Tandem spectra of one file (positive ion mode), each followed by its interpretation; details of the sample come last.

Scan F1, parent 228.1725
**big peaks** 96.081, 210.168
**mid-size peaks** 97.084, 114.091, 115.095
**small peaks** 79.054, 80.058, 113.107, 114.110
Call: Fragments with one fitting formula: 114.091 C6H12NO+, 96.081 C6H10N+, 79.054 C6H7+. No formula scored well. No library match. Elutes at 2.5 min.

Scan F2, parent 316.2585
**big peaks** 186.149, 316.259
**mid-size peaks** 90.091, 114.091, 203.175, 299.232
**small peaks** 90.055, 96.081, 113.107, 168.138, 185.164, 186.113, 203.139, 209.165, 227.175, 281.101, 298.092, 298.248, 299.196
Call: Ion C16H34N3O3+, likely [M+H]+ of C16H33N3O3; structure open. Confidence 0.89. Elutes at 2.4 min.
Assigned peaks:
  316.259 = C16H34N3O3+ (precursor)
  299.232 = C16H31N2O3+ (NH3 lost)
  298.248 = C16H32N3O2+ (H2O lost)
  227.175 = C12H23N2O2+ (C4H11NO lost)
  203.175 = C10H23N2O2+
  203.139 = C9H19N2O3+
  186.149 = C10H20NO2+
  186.113 = C9H16NO3+
  185.164 = C10H21N2O+
  168.138 = C10H18NO+
  114.091 = C6H12NO+
  96.081 = C6H10N+
  90.091 = C4H12NO+
  90.055 = C3H8NO2+

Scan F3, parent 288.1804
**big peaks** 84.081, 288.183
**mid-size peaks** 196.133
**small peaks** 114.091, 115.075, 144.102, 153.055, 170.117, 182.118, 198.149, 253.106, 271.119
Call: Ranked ion formulas (unconfirmed): C14H26NO5+ (74% of fragment height). The first would be C14H25NO5 as [M+H]+. If C14H26NO5+: peaks explained: 198.149 C11H20NO2+, 196.133 C11H18NO2+, 182.118 C10H16NO2+, 153.055 C8H9O3+, 144.102 C7H14NO2+, 84.081 C5H10N+. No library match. Elutes at 2.7 min.

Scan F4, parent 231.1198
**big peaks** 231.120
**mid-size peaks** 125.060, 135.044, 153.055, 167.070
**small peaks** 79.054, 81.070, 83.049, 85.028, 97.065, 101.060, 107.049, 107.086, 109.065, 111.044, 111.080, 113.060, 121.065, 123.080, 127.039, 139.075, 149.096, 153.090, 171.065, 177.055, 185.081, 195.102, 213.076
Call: Tentative composition C9H20NaO5+. Elutes at 2.6 min.

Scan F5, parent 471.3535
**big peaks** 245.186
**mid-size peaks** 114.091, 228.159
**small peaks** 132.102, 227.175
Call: Tentative composition C24H47N4O5+. Confidence 0.68. Elutes at 2.5 min.
Chance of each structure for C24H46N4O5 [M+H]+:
  NCCCCCC(=O)NCCCCCC(=O)NCCCCCC(=O)NCCCCCC(=O)O (0.12)
  something else (0.88)
Assigned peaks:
  245.186 = C12H25N2O3+
  228.159 = C12H22NO3+
  227.175 = C12H23N2O2+
  132.102 = C6H14NO2+
  114.091 = C6H12NO+

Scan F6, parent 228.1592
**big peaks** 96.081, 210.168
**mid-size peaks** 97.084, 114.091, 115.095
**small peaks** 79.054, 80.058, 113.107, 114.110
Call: The ion is C12H22NO3+. This ion alone may not settle the call. Elutes at 2.5 min.

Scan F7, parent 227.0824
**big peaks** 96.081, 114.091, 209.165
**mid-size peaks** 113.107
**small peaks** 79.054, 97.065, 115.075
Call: Fragments with one fitting formula: 79.054 C6H7+. No formula scored well. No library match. Elutes at 2.5 min.

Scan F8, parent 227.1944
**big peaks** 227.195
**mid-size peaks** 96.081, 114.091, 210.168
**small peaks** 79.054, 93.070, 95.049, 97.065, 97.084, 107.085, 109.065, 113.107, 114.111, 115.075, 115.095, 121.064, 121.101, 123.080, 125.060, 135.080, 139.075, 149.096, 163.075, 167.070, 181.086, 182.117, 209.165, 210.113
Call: The ion is C12H24N3O+. What was isolated is the M+1 isotope of that ion. Confidence 0.98. Elutes at 2.4 min.

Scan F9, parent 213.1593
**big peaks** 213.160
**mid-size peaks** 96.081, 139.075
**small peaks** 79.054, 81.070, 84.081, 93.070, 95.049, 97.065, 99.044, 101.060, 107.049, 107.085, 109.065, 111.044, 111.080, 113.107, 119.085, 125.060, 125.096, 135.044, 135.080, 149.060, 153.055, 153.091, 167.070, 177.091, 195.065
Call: Tentative composition C11H21N2O2+. This scan alone may not settle the call. Confidence 0.86. Elutes at 2.5 min.
Assigned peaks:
  213.160 = C11H21N2O2+ (precursor)
  153.091 = C9H13O2+ (C2H8N2 lost)
  139.075 = C8H11O2+ (C3H10N2 lost)
  135.080 = C9H11O+ (C2H10N2O lost)
  125.096 = C8H13O+ (C3H8N2O lost)
  125.060 = C7H9O2+ (C4H12N2 lost)
  119.085 = C9H11+ (C2H10N2O2 lost)
  113.107 = C6H13N2+
  111.080 = C7H11O+
  111.044 = C6H7O2+
  109.065 = C7H9O+
  107.085 = C8H11+
  107.049 = C7H7O+
  101.060 = C5H9O2+
  99.044 = C5H7O2+
  97.065 = C6H9O+
  96.081 = C6H10N+
  95.049 = C6H7O+
  93.070 = C7H9+
  84.081 = C5H10N+
  81.070 = C6H9+
  79.054 = C6H7+

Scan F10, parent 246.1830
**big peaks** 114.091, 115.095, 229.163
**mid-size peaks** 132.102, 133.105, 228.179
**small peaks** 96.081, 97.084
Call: Fragments with one fitting formula: 132.102 C6H14NO2+, 114.091 C6H12NO+, 96.081 C6H10N+. No formula scored well. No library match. Elutes at 2.4 min.

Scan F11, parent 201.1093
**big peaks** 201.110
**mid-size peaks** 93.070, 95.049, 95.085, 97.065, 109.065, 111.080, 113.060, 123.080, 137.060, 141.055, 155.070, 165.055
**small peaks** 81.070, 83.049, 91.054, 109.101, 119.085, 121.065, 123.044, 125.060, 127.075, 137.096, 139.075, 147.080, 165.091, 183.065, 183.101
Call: Tentative composition C8H18NaO4+. This ion alone may not settle the call. Confidence 0.70. Elutes at 2.6 min.
Assigned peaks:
  201.110 = C8H18NaO4+ (precursor)
  127.075 = C7H11O2+ (CH7NaO2 lost)
  113.060 = C6H9O2+ (C2H9NaO2 lost)
  111.080 = C7H11O+ (CH7NaO3 lost)
  109.101 = C8H13+ (H5NaO4 lost)
  109.065 = C7H9O+ (CH9NaO3 lost)
  97.065 = C6H9O+
  95.085 = C7H11+
  95.049 = C6H7O+
  93.070 = C7H9+
  91.054 = C7H7+
  83.049 = C5H7O+
  81.070 = C6H9+

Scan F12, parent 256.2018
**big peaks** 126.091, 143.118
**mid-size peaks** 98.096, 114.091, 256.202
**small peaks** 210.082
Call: Ion C13H26N3O2+, likely [M+H]+ of C13H25N3O2; structure open. Confidence 0.83. Elutes at 2.6 min.
Assigned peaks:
  256.202 = C13H26N3O2+ (precursor)
  143.118 = C7H15N2O+
  126.091 = C7H12NO+
  114.091 = C6H12NO+
  98.096 = C6H12N+

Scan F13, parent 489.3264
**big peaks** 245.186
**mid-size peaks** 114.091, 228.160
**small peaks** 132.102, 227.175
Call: Fragments with one fitting formula: 132.102 C6H14NO2+, 114.091 C6H12NO+. No formula scored well. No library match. Elutes at 2.4 min.

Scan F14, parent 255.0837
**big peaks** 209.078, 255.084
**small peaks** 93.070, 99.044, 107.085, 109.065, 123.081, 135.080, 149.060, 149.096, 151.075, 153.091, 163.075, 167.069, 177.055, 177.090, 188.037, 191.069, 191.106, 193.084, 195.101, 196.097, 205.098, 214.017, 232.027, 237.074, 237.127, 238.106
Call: Ion C10H16NaO6+, likely [M+Na]+ of C10H16O6; structure open. Confidence 0.75. Elutes at 2.6 min.
Assigned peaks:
  255.084 = C10H16NaO6+ (precursor)
  237.074 = C10H14NaO5+ (H2O lost)
  209.078 = C9H14NaO4+ (CH2O2 lost)
  193.084 = C9H14NaO3+ (CH2O3 lost)
  163.075 = C10H11O2+ (H5NaO4 lost)
  151.075 = C9H11O2+
  135.080 = C9H11O+
  93.070 = C7H9+

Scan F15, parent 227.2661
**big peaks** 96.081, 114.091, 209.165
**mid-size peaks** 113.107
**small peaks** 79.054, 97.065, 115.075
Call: No formula scored well. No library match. Elutes at 2.5 min.

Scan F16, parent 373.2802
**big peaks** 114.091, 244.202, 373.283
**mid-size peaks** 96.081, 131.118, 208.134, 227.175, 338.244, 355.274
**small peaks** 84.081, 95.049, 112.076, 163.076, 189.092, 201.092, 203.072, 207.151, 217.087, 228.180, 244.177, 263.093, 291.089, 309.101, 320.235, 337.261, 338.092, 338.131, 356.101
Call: Mass differences fit H2O + NH3 to 338.244. Fragments with one fitting formula: 131.118 C6H15N2O+, 114.091 C6H12NO+, 112.076 C6H10NO+, 96.081 C6H10N+, 95.049 C6H7O+, 84.081 C5H10N+. Ranked ion formulas (unconfirmed): C18H37N4O4+ (59% of fragment height). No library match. Elutes at 2.5 min.

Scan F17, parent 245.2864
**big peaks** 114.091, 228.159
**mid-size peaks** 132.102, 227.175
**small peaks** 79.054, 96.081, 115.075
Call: No formula scored well. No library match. Elutes at 2.3 min.

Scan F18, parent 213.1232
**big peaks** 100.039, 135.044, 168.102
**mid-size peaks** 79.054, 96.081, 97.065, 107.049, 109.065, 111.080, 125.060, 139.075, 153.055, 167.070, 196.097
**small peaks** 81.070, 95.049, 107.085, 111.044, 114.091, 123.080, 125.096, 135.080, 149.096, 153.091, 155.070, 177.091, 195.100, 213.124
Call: Ion C10H17N2O3+, likely [M+H]+ of C10H16N2O3; structure open. Confidence 0.83. Elutes at 2.7 min.
Chance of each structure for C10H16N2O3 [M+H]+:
  6-(2,5-dioxopyrrolidin-1-yl)hexanamide, NC(=O)CCCCCN1C(=O)CCC1=O (0.19)
  something else (0.81)
Assigned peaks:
  213.124 = C10H17N2O3+ (precursor)
  196.097 = C10H14NO3+ (NH3 lost)
  168.102 = C9H14NO2+ (CH3NO lost)
  167.070 = C9H11O3+ (CH6N2 lost)
  155.070 = C8H11O3+ (C2H6N2 lost)
  153.091 = C9H13O2+ (CH4N2O lost)
  153.055 = C8H9O3+ (C2H8N2 lost)
  139.075 = C8H11O2+ (C2H6N2O lost)
  135.080 = C9H11O+ (CH6N2O2 lost)
  135.044 = C8H7O2+ (C2H10N2O lost)
  125.096 = C8H13O+ (C2H4N2O2 lost)
  125.060 = C7H9O2+ (C3H8N2O lost)
  114.091 = C6H12NO+ (C4H5NO2 lost)
  111.080 = C7H11O+
  111.044 = C6H7O2+
  109.065 = C7H9O+
  107.085 = C8H11+
  107.049 = C7H7O+
  100.039 = C4H6NO2+
  97.065 = C6H9O+
  96.081 = C6H10N+
  95.049 = C6H7O+
  81.070 = C6H9+
  79.054 = C6H7+

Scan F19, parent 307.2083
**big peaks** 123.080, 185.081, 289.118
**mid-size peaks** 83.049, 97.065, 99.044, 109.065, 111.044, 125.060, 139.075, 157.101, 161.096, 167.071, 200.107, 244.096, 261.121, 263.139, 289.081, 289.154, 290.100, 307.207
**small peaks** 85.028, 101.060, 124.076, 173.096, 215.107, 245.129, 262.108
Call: Fragments with one fitting formula: 109.065 C7H9O+, 101.060 C5H9O2+, 99.044 C5H7O2+, 97.065 C6H9O+, 85.028 C4H5O2+, 83.049 C5H7O+. No formula scored well. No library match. Elutes at 2.4 min.

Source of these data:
Source given for the study: environmental samples
Acquired on: Q Exactive
Extract: solid phase extraction (PPL), methanol
Material: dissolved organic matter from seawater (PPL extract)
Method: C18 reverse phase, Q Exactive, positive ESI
Dataset: Lab ETNP 2017 and 2018
